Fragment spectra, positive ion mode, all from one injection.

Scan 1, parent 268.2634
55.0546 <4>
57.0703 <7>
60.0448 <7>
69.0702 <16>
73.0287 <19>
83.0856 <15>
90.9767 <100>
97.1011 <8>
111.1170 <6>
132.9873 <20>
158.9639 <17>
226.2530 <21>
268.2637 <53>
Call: Ion formula probably C17H34NO+. The call may need more than this one scan. Some main peaks are unassigned, so the spectrum may be mixed. Retention time: 11.3 min.

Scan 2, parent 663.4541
57.0704 <14> C4H9+
59.0497 <7> C3H7O+
90.0032 <7>
201.8185 <8>
327.0779 <29> C18H16O4P+
383.1407 <54> C22H24O4P+
439.2039 <58> C26H32O4P+
495.2645 <100> C30H40O4P+ (C12H24 lost)
496.2657 <8>
551.3273 <53> C34H48O4P+ (C8H16 lost)
568.3668 <9>
Call: [M+H]+ of C42H63O4P; probably Tris(2,4-di-tert-butylphenyl)phosphate, CC(C)(C)c1ccc(OP(=O)(Oc2ccc(C(C)(C)C)cc2C(C)(C)C)Oc2ccc(C(C)(C)C)cc2C(C)(C)C)c(C(C)(C)C)c1 or a near isomer. (p = 0.77). Retention time: 11.3 min.
Structure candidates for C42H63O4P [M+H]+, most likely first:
- Tris(2,4-di-tert-butylphenyl)phosphate, CC(C)(C)c1ccc(OP(=O)(Oc2ccc(C(C)(C)C)cc2C(C)(C)C)Oc2ccc(C(C)(C)C)cc2C(C)(C)C)c(C(C)(C)C)c1 0.48
- tris(3,5-ditert-butylphenyl) phosphate, CC(C)(C)c1cc(OP(=O)(Oc2cc(C(C)(C)C)cc(C(C)(C)C)c2)Oc2cc(C(C)(C)C)cc(C(C)(C)C)c2)cc(C(C)(C)C)c1 0.05
- tris[2-(2,4,4-trimethylpentan-2-yl)phenyl] phosphate, CC(C)(C)CC(C)(C)c1ccccc1OP(=O)(Oc1ccccc1C(C)(C)CC(C)(C)C)Oc1ccccc1C(C)(C)CC(C)(C)C 0.05
- none of these 0.42

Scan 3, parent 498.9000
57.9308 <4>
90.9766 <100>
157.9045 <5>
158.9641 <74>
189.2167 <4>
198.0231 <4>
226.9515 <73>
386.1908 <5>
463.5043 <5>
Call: Reads as salt cluster ion (C7H3O10F6Na6+). (p = 0.96). Retention time: 11.3 min.

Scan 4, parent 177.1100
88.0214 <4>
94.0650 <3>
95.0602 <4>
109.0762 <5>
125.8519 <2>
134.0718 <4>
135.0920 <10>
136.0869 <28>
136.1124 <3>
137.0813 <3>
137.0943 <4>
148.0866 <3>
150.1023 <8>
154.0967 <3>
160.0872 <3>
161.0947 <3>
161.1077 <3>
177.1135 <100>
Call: Small ions: 109.0762 C6H9N2+, 95.0602 C5H7N2+, 94.0650 C6H8N+. Retention time: 11.3 min.

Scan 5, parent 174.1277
57.0703 <3> C4H9+ (C8H7N lost)
58.8995 <2>
59.0495 <2>
118.0649 <5> C8H8N+ (C4H8 lost)
118.9676 <4>
132.0808 <18> C9H10N+ (C3H6 lost)
133.0761 <5>
134.0711 <2>
144.0797 <3>
148.0868 <2>
157.0759 <3>
158.0715 <4>
174.1275 <100> C12H16N+ precursor
Call: Tentatively 2,2,4-Trimethyl-1,2-dihydroquinoline, CC1=CC(C)(C)Nc2ccccc21 (C12H15N, [M+H]+). (p = 0.60). Retention time: 11.3 min.
Structure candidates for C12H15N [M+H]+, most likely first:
- 2,2,4-Trimethyl-1,2-dihydroquinoline, CC1=CC(C)(C)Nc2ccccc21 0.60
- none of these 0.40

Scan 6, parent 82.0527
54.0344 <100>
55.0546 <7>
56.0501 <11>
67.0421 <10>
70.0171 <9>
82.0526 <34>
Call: Small ions: 54.0344 C3H4N+. Retention time: 11.3 min.

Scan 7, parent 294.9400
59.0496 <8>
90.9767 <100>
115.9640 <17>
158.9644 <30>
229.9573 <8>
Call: Reads as inorganic or metal-containing ion. (p = 0.80). Retention time: 11.3 min.

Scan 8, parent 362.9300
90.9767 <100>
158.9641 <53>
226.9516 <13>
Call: Reads as salt cluster ion (C2H9O10SNa6+). (p = 0.97). Retention time: 11.3 min.

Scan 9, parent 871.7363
55.0547 <8> C4H7+
57.0704 <50> C4H9+
67.0546 <26> C5H7+
69.0702 <19> C5H9+
71.0858 <43> C5H11+
81.0700 <49> C6H9+
83.0855 <28> C6H11+
85.1012 <30> C6H13+
95.0855 <63> C7H11+
97.1014 <19> C7H13+
109.1014 <33> C8H13+
111.1171 <8> C8H15+
121.1008 <7> C9H13+
123.1171 <7> C9H15+
133.1017 <4> C10H13+
321.2398 <100> C18H34NaO3+
322.2420 <14>
615.4951 <8> C37H68NaO5+
712.1786 <4>
871.7397 <8> C53H100NaO7+ precursor
Call: Ion formula probably C53H100NaO7+. Retention time: 11.4 min.

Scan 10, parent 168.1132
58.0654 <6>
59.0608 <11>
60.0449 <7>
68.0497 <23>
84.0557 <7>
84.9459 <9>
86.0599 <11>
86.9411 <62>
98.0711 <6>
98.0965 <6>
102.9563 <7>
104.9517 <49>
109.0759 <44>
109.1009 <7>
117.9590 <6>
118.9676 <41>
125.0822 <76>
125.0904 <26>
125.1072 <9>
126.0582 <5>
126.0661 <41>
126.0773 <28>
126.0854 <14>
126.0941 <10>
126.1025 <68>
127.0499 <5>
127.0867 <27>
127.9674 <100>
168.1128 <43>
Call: The ion is C8H14N3O+. Another ion of the same compound would help confirm this. Retention time: 11.4 min.

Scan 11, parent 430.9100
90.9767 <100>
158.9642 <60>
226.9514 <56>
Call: Reads as inorganic or metal-containing ion. (p = 0.80). Retention time: 11.4 min.

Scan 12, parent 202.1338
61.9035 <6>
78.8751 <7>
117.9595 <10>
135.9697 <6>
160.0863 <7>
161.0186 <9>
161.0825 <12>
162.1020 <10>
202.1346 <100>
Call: Ion formula probably C12H16N3+. Retention time: 11.4 min.

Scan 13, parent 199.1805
74.0967 <66> C4H12N+ (C7H11NO lost)
90.9767 <100>
91.0543 <35> C7H7+ (C4H16N2O lost)
92.0574 <17>
100.0757 <18> C5H10NO+ (C6H13N lost)
102.0914 <8> C5H12NO+ (C6H11N lost)
115.9641 <6>
117.9595 <7>
158.1541 <68> C9H20NO+ (C2H3N lost)
181.1153 <14>
199.1802 <18> C11H23N2O+ precursor
Call: Ion formula probably C11H23N2O+. (p = 0.61). Retention time: 11.4 min.

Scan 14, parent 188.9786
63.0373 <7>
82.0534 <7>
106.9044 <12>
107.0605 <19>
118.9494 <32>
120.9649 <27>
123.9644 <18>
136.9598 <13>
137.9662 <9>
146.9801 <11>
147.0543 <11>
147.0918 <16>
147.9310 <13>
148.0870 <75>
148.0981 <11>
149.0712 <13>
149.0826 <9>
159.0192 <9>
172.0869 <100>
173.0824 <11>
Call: Unassigned. Retention time: 11.4 min.

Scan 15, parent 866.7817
55.0548 <7> C4H7+
57.0704 <72> C4H9+
67.0545 <26> C5H7+
69.0702 <31> C5H9+
71.0858 <63> C5H11+
81.0700 <58> C6H9+
83.0858 <42> C6H11+
85.1014 <35> C6H13+
95.0856 <100> C7H11+
97.1011 <30> C7H13+
109.1014 <49> C8H13+
111.1170 <8> C8H15+
121.1012 <7> C9H13+
123.1170 <24> C9H15+
137.1333 <6> C10H17+
155.1429 <19> C10H19O+
245.2247 <6>
299.2578 <8> C18H35O3+
305.1232 <5>
382.4325 <5>
430.5230 <4>
551.5059 <35> C35H67O4+
565.4893 <7>
593.5121 <58> C37H69O5+
Call: C53H104NO7+; most likely C53H100O7 as [M+NH4]+. No structure assigned. (p = 0.97). Retention time: 11.5 min.

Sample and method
Source given for the study: food fermentation metagenome
Instrument: Q Exactive
Preparation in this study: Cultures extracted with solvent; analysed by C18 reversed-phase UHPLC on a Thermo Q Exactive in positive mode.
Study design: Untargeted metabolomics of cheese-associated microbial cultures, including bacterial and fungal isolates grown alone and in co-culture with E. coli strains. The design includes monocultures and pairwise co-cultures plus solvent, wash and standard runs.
Method: C18 RP-UHPLC positive, Q Exactive
Dataset: cheese cultures - Jan 2018
Repository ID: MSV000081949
